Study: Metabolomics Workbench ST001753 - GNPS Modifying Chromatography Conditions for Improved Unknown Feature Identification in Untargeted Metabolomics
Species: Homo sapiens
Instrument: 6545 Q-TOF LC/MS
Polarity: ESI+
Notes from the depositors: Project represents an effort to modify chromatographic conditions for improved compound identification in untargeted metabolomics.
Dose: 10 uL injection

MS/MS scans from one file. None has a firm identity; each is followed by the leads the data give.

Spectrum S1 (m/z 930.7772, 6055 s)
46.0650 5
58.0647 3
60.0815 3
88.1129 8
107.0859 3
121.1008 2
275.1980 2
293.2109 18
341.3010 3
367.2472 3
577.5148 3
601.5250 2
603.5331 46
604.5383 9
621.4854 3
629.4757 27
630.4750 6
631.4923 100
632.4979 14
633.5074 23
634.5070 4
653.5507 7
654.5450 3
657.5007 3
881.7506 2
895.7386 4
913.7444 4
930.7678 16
Best ion formula, uncertain: C57H104NO8+.
Peak formulas, by exact mass: 930.7678 precursor | 913.7444 C57H101O8+ | 895.7386 C57H99O7+ | 653.5507 C43H73O4+ | 633.5074 C39H69O6+ | 631.4923 C39H67O6+ | 629.4757 C39H65O6+ | 603.5331 C39H71O4+ | 293.2109 C18H29O3+

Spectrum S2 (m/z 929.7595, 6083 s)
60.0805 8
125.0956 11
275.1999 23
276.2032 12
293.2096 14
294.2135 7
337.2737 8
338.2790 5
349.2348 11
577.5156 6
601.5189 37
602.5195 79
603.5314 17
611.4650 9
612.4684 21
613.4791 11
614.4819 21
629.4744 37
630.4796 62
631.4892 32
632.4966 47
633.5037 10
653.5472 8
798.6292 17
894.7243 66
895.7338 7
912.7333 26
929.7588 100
Fragments with one fitting formula: 60.0805 C3H10N+. No confident formula. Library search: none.

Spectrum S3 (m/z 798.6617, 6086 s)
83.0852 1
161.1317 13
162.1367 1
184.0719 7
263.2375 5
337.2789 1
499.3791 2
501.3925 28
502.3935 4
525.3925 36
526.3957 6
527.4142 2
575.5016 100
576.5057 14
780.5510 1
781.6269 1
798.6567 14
Best ion formula, uncertain: C50H88NO6+.
Peak formulas, by exact mass: 798.6567 precursor | 575.5016 C37H67O4+ | 525.3925 C34H53O4+ | 501.3925 C32H53O4+ | 263.2375 C18H31O+ | 161.1317 C12H17+

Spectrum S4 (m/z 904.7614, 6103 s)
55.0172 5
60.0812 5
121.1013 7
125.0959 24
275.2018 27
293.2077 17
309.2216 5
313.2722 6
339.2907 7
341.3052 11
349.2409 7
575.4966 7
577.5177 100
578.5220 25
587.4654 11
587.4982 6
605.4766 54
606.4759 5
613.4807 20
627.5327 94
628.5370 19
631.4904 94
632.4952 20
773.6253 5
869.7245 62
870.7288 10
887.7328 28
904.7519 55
Precursor loses NH3 to 887.7328, H2O + NH3 to 869.7245. Fragments with one fitting formula: 125.0959 C8H13O+, 121.1013 C9H13+, 60.0812 C3H10N+. No confident formula. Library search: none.

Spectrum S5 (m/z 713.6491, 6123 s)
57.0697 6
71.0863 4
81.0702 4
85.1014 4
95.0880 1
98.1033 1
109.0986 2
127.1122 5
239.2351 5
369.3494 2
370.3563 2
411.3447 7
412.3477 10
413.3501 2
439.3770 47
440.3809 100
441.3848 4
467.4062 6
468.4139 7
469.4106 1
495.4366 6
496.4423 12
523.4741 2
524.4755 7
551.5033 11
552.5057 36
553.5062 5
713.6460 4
Composition C43H86NO6+; not identified further. What was isolated is the M+1 isotope of that ion.

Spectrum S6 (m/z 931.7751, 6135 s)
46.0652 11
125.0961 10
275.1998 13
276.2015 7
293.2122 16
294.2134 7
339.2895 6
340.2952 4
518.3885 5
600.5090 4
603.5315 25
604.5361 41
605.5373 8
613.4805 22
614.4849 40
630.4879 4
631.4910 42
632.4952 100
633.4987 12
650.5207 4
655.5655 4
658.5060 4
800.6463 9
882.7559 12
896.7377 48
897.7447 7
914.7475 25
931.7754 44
Precursor loses NH3 to 914.7475, H2O + NH3 to 896.7377. Fragments with one fitting formula: 125.0961 C8H13O+, 46.0652 C2H8N+. No confident formula. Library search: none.

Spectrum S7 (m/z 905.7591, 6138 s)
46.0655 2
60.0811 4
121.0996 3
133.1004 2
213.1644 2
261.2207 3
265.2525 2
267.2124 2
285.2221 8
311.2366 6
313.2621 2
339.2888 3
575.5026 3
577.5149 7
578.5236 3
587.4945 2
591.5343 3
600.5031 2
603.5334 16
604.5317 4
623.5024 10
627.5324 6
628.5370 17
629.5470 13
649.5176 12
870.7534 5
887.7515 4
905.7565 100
Best ion formula, uncertain: C57H102NaO6+.
Peak formulas, by exact mass: 905.7565 precursor | 649.5176 C41H70NaO4+ | 591.5343 C38H71O4+ | 577.5149 C35H70NaO4+ | 339.2888 C21H39O3+ | 311.2366 C22H31O+ | 285.2221 C20H29O+ | 265.2525 C18H33O+ | 261.2207 C18H29O+ | 213.1644 C16H21+ | 133.1004 C10H13+

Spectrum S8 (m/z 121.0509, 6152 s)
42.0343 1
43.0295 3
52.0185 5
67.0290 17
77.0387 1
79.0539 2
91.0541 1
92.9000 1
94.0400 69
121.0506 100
Likely Purine, c1ncc2nc[nH]c2n1 (C5H4N4, [M+H]+).
Possible structures for C5H4N4 [M+H]+ (probability): Purine, c1ncc2nc[nH]c2n1 (86%) | something else (14%)
Peak formulas, by exact mass: 121.0506 precursor | 94.0400 C4H4N3+ | 67.0290 C3H3N2+ | 52.0185 C3H2N+

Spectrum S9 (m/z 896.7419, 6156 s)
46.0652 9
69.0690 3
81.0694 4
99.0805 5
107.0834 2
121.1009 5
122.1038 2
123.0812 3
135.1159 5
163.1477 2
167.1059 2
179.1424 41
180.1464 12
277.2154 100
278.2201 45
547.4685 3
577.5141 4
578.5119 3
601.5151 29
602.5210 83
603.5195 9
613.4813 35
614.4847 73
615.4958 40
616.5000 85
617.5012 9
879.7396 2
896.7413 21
Fragments with one fitting formula: 121.1009 C9H13+, 99.0805 C6H11O+, 46.0652 C2H8N+. No confident formula. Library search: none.

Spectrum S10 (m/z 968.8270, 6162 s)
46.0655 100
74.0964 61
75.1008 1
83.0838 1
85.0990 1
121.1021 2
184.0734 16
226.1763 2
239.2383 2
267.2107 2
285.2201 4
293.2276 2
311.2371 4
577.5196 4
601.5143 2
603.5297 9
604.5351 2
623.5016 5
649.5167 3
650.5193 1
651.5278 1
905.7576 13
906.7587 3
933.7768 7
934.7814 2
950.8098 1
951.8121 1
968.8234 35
Fragments with one fitting formula: 74.0964 C4H12N+, 46.0655 C2H8N+. No confident formula. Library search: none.

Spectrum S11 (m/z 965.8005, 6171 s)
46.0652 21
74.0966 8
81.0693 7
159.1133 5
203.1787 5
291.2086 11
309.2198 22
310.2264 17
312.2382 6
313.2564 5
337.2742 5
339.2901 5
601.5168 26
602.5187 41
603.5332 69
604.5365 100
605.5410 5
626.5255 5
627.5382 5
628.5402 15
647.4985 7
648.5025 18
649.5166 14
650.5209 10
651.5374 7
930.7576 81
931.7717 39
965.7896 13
Fragments with one fitting formula: 81.0693 C6H9+, 74.0966 C4H12N+, 46.0652 C2H8N+. No confident formula. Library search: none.

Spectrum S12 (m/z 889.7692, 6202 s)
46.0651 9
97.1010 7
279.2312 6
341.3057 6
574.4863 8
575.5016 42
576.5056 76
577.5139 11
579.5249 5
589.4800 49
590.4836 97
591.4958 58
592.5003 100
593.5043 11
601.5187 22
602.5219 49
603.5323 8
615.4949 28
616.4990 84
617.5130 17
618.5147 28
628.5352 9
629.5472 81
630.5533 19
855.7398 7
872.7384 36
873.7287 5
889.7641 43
Precursor loses NH3 to 872.7384. Fragments with one fitting formula: 97.1010 C7H13+, 46.0651 C2H8N+. No confident formula. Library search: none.

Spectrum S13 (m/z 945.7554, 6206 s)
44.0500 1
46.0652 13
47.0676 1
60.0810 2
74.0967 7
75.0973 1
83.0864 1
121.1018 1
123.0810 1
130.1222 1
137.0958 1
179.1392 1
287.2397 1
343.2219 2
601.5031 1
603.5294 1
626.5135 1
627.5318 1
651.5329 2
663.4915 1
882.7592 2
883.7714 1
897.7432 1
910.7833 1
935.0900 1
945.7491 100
Fragments with one fitting formula: 123.0810 C8H11O+, 74.0967 C4H12N+, 60.0810 C3H10N+, 46.0652 C2H8N+. No confident formula. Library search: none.

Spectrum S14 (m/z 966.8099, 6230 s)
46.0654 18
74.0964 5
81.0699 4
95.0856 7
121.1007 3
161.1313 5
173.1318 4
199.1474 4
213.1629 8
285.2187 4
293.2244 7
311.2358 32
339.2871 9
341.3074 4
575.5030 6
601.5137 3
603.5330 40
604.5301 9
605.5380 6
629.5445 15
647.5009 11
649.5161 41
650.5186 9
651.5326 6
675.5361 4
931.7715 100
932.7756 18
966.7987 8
Precursor loses H2O + NH3 to 931.7715. Fragments with one fitting formula: 95.0856 C7H11+, 46.0654 C2H8N+. No confident formula. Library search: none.

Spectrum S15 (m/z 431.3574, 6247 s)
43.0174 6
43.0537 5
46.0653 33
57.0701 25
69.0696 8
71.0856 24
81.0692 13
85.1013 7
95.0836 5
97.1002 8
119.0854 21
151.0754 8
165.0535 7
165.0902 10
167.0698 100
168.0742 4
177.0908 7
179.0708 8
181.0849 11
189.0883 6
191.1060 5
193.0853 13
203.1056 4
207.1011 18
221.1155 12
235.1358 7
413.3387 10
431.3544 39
Fragments with one fitting formula: 119.0854 C9H11+, 85.1013 C6H13+, 81.0692 C6H9+, 71.0856 C5H11+, 69.0696 C5H9+, 57.0701 C4H9+, 46.0653 C2H8N+, 43.0174 C2H3O+. No confident formula. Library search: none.
